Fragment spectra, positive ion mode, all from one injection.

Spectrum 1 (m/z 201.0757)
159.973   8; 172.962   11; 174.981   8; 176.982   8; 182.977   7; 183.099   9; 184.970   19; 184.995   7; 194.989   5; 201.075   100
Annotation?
Reads as inorganic or metal-containing ion. A better scan would help confirm this. (p = 0.77). Observed at 53 s.

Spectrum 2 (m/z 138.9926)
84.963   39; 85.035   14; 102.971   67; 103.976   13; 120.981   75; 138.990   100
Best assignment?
Reads as calcium adduct ion (CaCH7O5+). (p = 0.79). Observed at 56 s.

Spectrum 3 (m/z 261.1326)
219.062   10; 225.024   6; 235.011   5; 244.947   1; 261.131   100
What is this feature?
Tentative composition C10H22NaO6+. This ion alone may not settle the call. Observed at 56 s.

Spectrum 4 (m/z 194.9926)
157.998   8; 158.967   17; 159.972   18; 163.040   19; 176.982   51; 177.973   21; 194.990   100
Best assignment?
Tentative composition C6H4NaO6+. A better scan would help confirm this. Observed at 58 s.

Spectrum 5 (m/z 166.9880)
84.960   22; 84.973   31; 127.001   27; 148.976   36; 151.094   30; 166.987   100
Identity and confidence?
Reads as inorganic or metal-containing ion. A better scan would help confirm this. (p = 0.74). Observed at 61 s.

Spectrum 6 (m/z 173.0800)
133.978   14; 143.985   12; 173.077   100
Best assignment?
Tentative composition C6H14NaO4+. This ion alone may not settle the call. Observed at 63 s.

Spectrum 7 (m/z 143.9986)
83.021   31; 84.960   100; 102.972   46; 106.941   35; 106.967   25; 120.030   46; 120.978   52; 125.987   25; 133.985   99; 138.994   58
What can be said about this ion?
Reads as inorganic or metal-containing ion. (p = 0.80). Observed at 70 s.

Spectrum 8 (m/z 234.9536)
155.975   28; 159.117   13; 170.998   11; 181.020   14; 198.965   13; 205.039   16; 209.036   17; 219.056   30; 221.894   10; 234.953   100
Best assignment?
Reads as inorganic or metal-containing ion. A better scan would help confirm this. (p = 0.56). Observed at 72 s.

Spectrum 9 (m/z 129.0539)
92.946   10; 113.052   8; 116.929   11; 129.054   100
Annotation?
Tentative composition C6H9O3+. A better scan would help confirm this. Observed at 74 s.

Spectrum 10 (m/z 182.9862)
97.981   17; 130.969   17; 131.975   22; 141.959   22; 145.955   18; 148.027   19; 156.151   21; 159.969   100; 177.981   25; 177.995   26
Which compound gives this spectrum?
Tentative composition C9H4NaOS+. A better scan would help confirm this. Much of the strong signal is not assigned to this ion. Observed at 74 s.

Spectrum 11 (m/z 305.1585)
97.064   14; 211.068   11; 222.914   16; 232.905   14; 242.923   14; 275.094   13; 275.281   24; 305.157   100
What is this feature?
Tentative composition C12H26NaO7+. This ion alone may not settle the call. Observed at 78 s.

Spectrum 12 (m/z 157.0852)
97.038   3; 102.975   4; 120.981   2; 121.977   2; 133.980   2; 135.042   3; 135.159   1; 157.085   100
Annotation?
Tentative composition C6H14NaO3+. A better scan would help confirm this. Observed at 82 s.

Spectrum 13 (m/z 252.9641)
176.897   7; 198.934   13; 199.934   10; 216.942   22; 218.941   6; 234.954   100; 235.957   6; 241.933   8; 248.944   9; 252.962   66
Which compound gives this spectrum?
Reads as inorganic or metal-containing ion. (p = 0.80). Observed at 83 s.

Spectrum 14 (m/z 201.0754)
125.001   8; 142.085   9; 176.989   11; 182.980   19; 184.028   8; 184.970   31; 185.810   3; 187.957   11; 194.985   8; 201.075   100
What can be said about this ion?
Reads as inorganic or metal-containing ion. A better scan would help confirm this. (p = 0.74). Observed at 87 s.

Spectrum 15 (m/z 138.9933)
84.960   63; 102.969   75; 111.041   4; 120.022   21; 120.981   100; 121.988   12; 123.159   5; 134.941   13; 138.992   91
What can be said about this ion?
Reads as calcium adduct ion (CaCH7O5+). (p = 0.79). Observed at 91 s.

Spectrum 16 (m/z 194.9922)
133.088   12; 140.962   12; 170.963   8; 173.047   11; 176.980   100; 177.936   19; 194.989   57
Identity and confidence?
Composition C6H4NaO6+; not identified further. A better scan would help confirm this. (p = 0.94). Observed at 93 s.
Structure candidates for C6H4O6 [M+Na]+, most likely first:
  Tetrahydroxyquinone, O=C1C(O)=C(O)C(=O)C(O)=C1O: 0.12
  3,5-dihydroxy-4-oxo-4H-pyran-2-carboxylic acid, O=C(O)c1occ(O)c(=O)c1O: 0.08
  something else: 0.80

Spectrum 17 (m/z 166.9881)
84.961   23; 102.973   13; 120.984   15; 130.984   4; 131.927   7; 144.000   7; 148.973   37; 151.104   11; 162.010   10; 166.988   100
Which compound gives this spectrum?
Reads as inorganic or metal-containing ion. (p = 0.80). Observed at 94 s.

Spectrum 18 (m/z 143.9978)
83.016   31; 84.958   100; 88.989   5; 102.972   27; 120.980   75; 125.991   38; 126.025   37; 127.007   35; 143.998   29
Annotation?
Reads as inorganic or metal-containing ion. A better scan would help confirm this. (p = 0.69). Observed at 95 s.

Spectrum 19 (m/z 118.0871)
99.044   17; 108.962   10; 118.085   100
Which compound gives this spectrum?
Tentative composition C5H12NO2+. A better scan would help confirm this. Observed at 100 s.

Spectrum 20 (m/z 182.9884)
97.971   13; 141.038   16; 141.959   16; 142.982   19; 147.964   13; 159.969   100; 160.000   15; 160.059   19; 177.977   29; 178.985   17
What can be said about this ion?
Reads as inorganic or metal-containing ion. A better scan would help confirm this. (p = 0.76). Observed at 101 s.

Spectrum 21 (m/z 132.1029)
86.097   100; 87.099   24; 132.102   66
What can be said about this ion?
C6H14NO2+; most likely C6H13NO2 as [M+H]+. No structure assigned. Likely class: Carboxylic acids and derivatives. A better scan would help confirm this. (p = 0.71). Observed at 106 s.
Peak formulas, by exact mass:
  86.097 C5H12N+ loss of CH2O2
  132.102 C6H14NO2+ (precursor)
Structure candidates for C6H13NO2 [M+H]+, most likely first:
  Isoleucine, CCC(C)C(N)C(=O)O: 0.22
  Leucine, CC(C)CC(N)C(=O)O: 0.03
  something else: 0.75

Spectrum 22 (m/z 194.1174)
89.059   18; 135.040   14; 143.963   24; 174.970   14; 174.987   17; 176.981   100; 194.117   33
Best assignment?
Composition C11H16NO2+; not identified further. A better scan would help confirm this. Much of the strong signal is not assigned to this ion. Observed at 110 s.

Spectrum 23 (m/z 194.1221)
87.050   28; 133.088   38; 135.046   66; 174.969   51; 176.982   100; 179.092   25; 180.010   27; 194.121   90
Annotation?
Reads as inorganic or metal-containing ion. A better scan would help confirm this. (p = 0.69). Observed at 115 s.

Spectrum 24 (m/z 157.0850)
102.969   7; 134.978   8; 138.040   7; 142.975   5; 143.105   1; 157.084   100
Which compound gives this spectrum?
Tentative composition C8H13O3+. A better scan would help confirm this. Observed at 121 s.

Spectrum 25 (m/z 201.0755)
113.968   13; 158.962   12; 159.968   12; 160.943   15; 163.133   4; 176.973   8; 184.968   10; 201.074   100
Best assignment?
Reads as inorganic or metal-containing ion. A better scan would help confirm this. (p = 0.78). Observed at 121 s.

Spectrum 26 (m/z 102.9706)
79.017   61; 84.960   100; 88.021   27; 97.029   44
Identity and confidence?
Reads as inorganic or metal-containing ion. A better scan would help confirm this. (p = 0.78). Observed at 124 s.

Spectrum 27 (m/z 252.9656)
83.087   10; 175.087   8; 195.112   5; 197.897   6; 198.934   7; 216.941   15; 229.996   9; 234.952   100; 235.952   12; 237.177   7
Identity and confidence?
Reads as inorganic or metal-containing ion. (p = 0.80). Observed at 125 s.

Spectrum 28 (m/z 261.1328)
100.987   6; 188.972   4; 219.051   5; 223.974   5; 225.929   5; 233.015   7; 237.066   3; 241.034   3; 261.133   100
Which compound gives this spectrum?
Tentative composition C10H22NaO6+. This ion alone may not settle the call. Observed at 125 s.

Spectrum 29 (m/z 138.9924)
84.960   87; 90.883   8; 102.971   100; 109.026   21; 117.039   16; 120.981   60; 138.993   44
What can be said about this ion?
Reads as calcium adduct ion (CaCH7O5+). (p = 0.79). Observed at 126 s.

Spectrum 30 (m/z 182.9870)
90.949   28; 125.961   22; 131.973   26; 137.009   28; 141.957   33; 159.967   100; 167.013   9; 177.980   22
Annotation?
Reads as inorganic or metal-containing ion. (p = 0.80). Observed at 134 s.

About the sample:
Mass spectrometer: maXis
Method: C18 reverse phase, ESI positive, maXis
Run type: blank
Data set: Shiseido skin samples
MassIVE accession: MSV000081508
